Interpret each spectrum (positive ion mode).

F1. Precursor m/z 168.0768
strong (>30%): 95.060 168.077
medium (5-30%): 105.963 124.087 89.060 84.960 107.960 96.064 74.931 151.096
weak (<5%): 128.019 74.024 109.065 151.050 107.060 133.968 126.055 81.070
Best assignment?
Likely Spinacine, O=C(O)C1Cc2[nH]cnc2CN1 (C7H9N3O2, [M+H]+). (p = 0.78). Eluted at 38 s.
Candidates for C7H9N3O2 [M+H]+, with the chance of each: Spinacine, O=C(O)C1Cc2[nH]cnc2CN1 (0.78); other (0.22)
Assigned peaks: 95.060 C5H7N2+ loss of C2H3NO2; 124.087 C6H10N3+ loss of CO2; 168.077 precursor

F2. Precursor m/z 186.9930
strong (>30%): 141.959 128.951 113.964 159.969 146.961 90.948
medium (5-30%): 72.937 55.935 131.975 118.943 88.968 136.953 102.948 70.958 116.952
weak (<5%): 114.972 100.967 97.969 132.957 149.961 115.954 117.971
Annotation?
Likely inorganic or metal-containing ion. (p = 0.80). Eluted at 45 s.

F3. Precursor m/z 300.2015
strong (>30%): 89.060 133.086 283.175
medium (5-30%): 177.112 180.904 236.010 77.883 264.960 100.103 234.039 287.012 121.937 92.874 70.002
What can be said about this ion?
Likely Hexaethylene glycol, OCCOCCOCCOCCOCCOCCO (C12H26O7, [M+NH4]+). Class: Organooxygen compounds. This scan alone may not settle the call. (p = 0.90). Eluted at 47 s.
Candidates for C12H26O7 [M+NH4]+, with the chance of each: Hexaethylene glycol, OCCOCCOCCOCCOCCOCCO (0.90); other (0.10)
Assigned peaks: 89.060 C4H9O2+; 133.086 C6H13O3+; 283.175 C12H27O7+ loss of NH3

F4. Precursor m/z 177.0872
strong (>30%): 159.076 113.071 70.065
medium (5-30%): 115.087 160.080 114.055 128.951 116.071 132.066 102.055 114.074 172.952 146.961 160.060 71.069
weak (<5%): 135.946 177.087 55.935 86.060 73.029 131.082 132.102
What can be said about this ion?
[M+H]+ of C6H12N2O4; best candidate, uncertain: 2-amino-5-(carboxyamino)pentanoic acid, NC(CCCNC(=O)O)C(=O)O. Class: Carboxylic acids and derivatives. (p = 0.60). Eluted at 40 s.
Candidates for C6H12N2O4 [M+H]+, with the chance of each: 2-amino-5-(carboxyamino)pentanoic acid, NC(CCCNC(=O)O)C(=O)O (0.60); [3-(carboxyamino)-2-methylpropyl]carbamic acid, CC(CNC(=O)O)CNC(=O)O (0.03); other (0.37)
Assigned peaks: 70.065 C4H8N+; 102.055 C4H8NO2+ loss of C2H5NO2; 113.071 C5H9N2O+ loss of CH2O2 + H2O; 114.055 C5H8NO2+ loss of CH5NO2; 115.087 C5H11N2O+ loss of CH2O3; 116.071 C5H10NO2+ loss of CH3NO2; 132.066 C5H10NO3+ loss of CH3NO; 159.076 C6H11N2O3+ loss of H2O; 160.060 C6H10NO4+ loss of NH3; 177.087 precursor

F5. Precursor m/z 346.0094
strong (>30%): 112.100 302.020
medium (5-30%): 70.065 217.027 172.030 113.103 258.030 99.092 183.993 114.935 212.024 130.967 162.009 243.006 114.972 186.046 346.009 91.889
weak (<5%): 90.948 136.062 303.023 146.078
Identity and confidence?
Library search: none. No confident formula. Neutral losses: CO2 to 302.020. By mass alone: 99.092 C5H11N2+, 70.065 C4H8N+. Often a marker: 70.065 (proline immonium); isomers are possible. Eluted at 42 s.

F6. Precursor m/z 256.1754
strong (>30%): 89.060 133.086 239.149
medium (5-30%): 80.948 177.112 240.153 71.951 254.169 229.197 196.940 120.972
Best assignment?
Likely pentaethylene glycol, OCCOCCOCCOCCOCCO (C10H22O6, [M+NH4]+). Class: Organooxygen compounds. (p = 0.89). Eluted at 47 s.
Candidates for C10H22O6 [M+NH4]+, with the chance of each: pentaethylene glycol, OCCOCCOCCOCCOCCO (0.89); other (0.11)
Assigned peaks: 89.060 C4H9O2+; 133.086 C6H13O3+; 177.112 C8H17O4+ loss of C2H9NO2; 239.149 C10H23O6+ loss of NH3

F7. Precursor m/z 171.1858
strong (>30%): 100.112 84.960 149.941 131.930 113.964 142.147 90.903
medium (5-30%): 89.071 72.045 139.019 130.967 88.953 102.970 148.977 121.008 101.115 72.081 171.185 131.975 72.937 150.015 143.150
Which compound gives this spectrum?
Best ion formula, uncertain: C10H23N2+. This scan alone may not settle the call. Much of the strong signal is not assigned to this ion. Eluted at 49 s.

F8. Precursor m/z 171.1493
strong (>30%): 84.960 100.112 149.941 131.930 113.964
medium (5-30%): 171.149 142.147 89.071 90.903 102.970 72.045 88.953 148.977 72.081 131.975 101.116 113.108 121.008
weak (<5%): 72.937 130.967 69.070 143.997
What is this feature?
Best ion formula, uncertain: C9H19N2O+. Much of the strong signal is not assigned to this ion. Eluted at 50 s.

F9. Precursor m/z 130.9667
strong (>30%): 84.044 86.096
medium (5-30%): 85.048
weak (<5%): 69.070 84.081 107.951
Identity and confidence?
Probably not a sample metabolite as such: iron adduct ion, FeC2H5NO2+. This scan alone may not settle the call. (p = 0.95). Eluted at 43 s.

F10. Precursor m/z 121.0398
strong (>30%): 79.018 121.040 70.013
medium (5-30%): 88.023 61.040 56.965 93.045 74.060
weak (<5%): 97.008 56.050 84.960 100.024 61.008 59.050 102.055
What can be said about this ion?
[M+H-H2O]+ of C6H6N2O2; best candidate, uncertain: Urocanic acid, O=C(O)C=Cc1cnc[nH]1. This scan alone may not settle the call. (p = 0.59). Eluted at 45 s.
Candidates for C6H6N2O2 [M+H-H2O]+, with the chance of each: Urocanic acid, O=C(O)C=Cc1cnc[nH]1 (0.59); other (0.41)
Assigned peaks: 79.018 C5H3O+ loss of CH2N2; 93.045 C5H5N2+ loss of CO; 121.040 precursor

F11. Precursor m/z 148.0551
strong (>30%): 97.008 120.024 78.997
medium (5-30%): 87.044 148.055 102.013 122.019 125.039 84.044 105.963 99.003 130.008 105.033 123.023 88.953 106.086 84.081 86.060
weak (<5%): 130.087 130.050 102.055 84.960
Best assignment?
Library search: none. No confident formula. Neutral losses: C2H4 to 120.024, C2H6O to 102.013. By mass alone: 87.044 C4H7O2+, 86.060 C4H8NO+, 84.044 C4H6NO+. Eluted at 46 s.

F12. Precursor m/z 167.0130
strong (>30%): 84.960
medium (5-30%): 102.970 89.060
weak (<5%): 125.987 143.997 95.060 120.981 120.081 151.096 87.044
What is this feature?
Likely inorganic or metal-containing ion. (p = 0.80). Eluted at 46 s.

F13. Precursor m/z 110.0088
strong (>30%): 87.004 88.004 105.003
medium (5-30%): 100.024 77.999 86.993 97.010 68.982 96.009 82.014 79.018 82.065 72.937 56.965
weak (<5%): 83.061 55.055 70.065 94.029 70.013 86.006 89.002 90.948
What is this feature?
Probably not a sample metabolite as such: magnesium adduct ion, MgC3H4NO2+. (p = 0.94). Eluted at 48 s.

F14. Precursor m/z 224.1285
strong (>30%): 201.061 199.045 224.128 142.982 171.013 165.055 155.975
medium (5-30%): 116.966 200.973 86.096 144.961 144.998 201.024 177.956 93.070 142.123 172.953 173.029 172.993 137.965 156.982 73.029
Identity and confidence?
Best ion formula, uncertain: C12H18NO3+. This scan alone may not settle the call. Much of the strong signal is not assigned to this ion. Eluted at 44 s.

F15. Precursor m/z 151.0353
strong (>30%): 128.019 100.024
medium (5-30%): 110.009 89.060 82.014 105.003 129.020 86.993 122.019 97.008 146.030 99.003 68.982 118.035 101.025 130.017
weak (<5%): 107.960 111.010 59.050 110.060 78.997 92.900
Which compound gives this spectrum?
Probably not a sample metabolite as such: magnesium adduct ion, MgC5H7N2O2+. (p = 0.79). Eluted at 46 s.

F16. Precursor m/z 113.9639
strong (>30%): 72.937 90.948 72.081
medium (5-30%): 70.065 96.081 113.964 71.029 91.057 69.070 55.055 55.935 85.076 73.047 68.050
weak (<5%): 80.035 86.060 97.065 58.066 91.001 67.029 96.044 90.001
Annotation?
Probably not a sample metabolite as such: iron adduct ion, FeC2H4NO+. (p = 0.97). Eluted at 45 s.

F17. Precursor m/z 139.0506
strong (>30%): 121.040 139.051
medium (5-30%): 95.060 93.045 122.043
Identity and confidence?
Likely Urocanic acid, O=C(O)C=Cc1cnc[nH]1 (C6H6N2O2, [M+H]+). Class: Azoles. (p = 0.80). Eluted at 44 s.
Candidates for C6H6N2O2 [M+H]+, with the chance of each: Urocanic acid, O=C(O)C=Cc1cnc[nH]1 (0.80); other (0.20)
Assigned peaks: 93.045 C5H5N2+ loss of CH2O2; 95.060 C5H7N2+ loss of CO2; 121.040 C6H5N2O+ loss of H2O; 139.051 precursor

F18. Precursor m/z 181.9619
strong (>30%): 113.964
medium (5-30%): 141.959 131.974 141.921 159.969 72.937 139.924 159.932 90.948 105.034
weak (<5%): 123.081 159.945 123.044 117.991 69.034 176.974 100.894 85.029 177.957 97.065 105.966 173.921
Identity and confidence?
Likely inorganic or metal-containing ion. (p = 0.65). Eluted at 39 s.

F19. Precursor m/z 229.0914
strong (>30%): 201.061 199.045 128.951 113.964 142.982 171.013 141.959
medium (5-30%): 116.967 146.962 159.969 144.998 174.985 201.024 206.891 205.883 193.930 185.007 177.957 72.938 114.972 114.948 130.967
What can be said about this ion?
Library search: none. No confident formula. Neutral losses: C2H4 to 201.061. Eluted at 51 s.

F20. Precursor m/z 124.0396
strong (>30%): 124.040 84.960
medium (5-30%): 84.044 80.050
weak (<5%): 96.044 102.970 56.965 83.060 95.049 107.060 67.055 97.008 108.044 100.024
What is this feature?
Composition C6H6NO2+; not identified further. This scan alone may not settle the call. Eluted at 43 s.

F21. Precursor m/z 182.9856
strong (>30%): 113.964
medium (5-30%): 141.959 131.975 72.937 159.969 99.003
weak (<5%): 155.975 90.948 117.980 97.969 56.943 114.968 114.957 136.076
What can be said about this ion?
Likely inorganic or metal-containing ion. (p = 0.80). Eluted at 50 s.

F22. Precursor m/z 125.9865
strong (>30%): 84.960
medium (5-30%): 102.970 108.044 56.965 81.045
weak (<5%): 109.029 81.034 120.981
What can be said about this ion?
Probably not a sample metabolite as such: calcium adduct ion, CaC3H4NO2+. (p = 0.65). Eluted at 39 s.

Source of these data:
Mass spectrometer: Q Exactive
Study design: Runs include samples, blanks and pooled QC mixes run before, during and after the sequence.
Study: Laboratory UC Berkeley Metabolomics
